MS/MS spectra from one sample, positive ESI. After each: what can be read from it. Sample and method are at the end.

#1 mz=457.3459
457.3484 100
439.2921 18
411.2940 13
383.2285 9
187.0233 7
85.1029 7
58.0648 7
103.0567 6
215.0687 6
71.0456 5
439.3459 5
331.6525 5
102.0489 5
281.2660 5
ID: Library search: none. No formula scored well. Retention time: 16.4 min.

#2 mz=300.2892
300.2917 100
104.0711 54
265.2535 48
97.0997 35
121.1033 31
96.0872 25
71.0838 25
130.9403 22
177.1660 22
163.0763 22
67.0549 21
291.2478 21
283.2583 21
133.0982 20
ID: Ion formula probably C18H38NO2+. Much of the strong signal is not assigned to this ion. Retention time: 16.2 min.

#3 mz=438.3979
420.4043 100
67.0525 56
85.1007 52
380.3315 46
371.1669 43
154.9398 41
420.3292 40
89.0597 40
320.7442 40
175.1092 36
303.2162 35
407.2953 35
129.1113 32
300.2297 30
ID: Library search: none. No formula scored well. Retention time: 16.3 min.

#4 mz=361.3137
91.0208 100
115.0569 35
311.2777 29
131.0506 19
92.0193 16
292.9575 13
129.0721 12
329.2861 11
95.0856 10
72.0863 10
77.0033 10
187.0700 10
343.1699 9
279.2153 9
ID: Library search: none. No formula scored well. Losses from the precursor: CH4O to 329.2861. Retention time: 16.4 min.

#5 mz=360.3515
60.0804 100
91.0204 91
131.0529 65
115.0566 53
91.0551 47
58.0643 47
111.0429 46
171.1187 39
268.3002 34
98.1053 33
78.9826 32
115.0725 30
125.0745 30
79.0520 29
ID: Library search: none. No formula scored well. Retention time: 16.2 min.

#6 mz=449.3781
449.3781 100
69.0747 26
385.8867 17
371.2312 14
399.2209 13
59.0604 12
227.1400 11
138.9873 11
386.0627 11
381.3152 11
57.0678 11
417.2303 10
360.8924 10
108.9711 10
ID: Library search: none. No formula scored well. Losses from the precursor: C5H8 to 381.3152. Retention time: 16.4 min.

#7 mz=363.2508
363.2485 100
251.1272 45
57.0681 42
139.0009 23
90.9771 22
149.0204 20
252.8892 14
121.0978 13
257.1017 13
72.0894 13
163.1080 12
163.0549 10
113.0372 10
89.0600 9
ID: Ion formula probably C20H36NaO4+. Retention time: 16.4 min.

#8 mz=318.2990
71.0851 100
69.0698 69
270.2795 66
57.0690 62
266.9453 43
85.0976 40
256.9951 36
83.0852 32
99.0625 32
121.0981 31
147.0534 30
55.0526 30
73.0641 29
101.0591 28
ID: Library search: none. Tentative formulas, best first: C18H40NO3+ (54% of fragment height). Retention time: 16.2 min.

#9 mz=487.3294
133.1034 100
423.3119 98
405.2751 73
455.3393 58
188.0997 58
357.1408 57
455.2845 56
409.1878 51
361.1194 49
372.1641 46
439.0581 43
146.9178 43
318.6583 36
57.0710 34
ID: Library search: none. No formula scored well. Losses from the precursor: CH2O2 + H2O to 423.3119. Retention time: 16.3 min.

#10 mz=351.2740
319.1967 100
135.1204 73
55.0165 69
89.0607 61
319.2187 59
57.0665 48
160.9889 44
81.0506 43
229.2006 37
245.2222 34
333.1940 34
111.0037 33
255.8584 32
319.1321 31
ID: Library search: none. No formula scored well. Retention time: 16.5 min.

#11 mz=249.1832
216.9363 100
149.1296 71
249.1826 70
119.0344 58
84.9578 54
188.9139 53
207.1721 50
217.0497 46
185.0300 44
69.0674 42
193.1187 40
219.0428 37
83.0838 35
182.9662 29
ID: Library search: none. No formula scored well. Losses from the precursor: C2H2O to 207.1721, C4H8 to 193.1187. Retention time: 16.3 min.

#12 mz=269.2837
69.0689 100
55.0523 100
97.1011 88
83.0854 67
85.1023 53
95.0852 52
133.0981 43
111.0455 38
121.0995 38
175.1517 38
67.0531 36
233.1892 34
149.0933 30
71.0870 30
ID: Ion formula probably C18H37O+. Much of the strong signal is not assigned to this ion. Retention time: 16.3 min.

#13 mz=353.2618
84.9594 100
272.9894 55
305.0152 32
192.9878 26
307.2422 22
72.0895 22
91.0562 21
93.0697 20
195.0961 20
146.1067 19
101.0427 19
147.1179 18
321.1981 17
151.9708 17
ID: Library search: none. No formula scored well. Retention time: 16.2 min.

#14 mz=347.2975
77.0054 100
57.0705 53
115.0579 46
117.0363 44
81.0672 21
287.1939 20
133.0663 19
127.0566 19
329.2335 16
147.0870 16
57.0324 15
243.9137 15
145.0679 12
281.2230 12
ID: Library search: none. No formula scored well. Retention time: 16.5 min.

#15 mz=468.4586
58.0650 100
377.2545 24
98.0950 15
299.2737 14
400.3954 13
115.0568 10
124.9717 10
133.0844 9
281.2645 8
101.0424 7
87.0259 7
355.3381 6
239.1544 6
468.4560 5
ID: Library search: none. Tentative formulas, best first: C33H58N+ (32% of fragment height). Losses from the precursor: C5H8 to 400.3954. Retention time: 16.3 min.

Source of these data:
Acquired on: 6545 Q-TOF LC/MS
Study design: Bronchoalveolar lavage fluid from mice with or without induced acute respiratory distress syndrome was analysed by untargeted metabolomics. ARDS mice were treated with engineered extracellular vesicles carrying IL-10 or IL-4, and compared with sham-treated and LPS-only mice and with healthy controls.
Run details: run type: blank
Dataset: Untargeted metabolomics of mice BALF (treatment of ARDS with EVs)
